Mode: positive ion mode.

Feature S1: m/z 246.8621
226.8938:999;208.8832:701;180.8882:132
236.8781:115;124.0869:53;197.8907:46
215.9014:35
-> Reads as inorganic or metal-containing ion. (p = 0.80). Retention 719 s.

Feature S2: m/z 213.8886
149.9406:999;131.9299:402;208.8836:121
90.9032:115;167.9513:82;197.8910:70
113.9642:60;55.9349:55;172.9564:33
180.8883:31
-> Reads as inorganic or metal-containing ion. (p = 0.80). Retention 721 s.

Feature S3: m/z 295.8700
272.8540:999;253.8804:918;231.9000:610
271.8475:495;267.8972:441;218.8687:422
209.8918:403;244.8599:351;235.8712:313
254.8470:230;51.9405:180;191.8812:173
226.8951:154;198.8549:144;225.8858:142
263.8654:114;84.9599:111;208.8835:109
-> Reads as inorganic or metal-containing ion. (p = 0.80). Retention 720 s.

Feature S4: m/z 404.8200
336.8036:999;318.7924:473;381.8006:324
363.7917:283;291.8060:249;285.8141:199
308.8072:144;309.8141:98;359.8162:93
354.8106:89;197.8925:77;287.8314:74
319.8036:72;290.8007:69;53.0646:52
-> Reads as inorganic or metal-containing ion. (p = 0.80). Retention 719 s.

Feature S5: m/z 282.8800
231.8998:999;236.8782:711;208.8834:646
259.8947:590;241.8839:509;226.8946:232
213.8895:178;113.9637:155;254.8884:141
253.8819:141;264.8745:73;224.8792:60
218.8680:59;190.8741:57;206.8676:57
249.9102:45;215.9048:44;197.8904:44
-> Reads as inorganic or metal-containing ion. (p = 0.80). Retention 725 s.

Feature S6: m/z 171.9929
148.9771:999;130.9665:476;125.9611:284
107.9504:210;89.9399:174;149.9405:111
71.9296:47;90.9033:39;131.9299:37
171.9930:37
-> Reads as inorganic or metal-containing ion. (p = 0.80). Retention 720 s.

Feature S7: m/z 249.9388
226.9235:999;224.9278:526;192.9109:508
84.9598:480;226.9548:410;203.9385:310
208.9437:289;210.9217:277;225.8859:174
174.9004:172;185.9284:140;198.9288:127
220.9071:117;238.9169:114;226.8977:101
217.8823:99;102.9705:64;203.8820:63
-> Reads as inorganic or metal-containing ion. (p = 0.80). Retention 723 s.

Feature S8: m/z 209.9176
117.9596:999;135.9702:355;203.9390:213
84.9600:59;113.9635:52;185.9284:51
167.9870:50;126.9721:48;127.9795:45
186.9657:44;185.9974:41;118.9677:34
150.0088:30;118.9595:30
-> Reads as inorganic or metal-containing ion. (p = 0.80). Retention 723 s.

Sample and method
Organism: Mus musculus
Instrument: Q Exactive
Sample metadata: material: duodenum; method: reverse phase C18, positive ESI, Q Exactive; extract: methanol-water (1:1)
Dataset: ABX 3D Mouse Plates 1-16
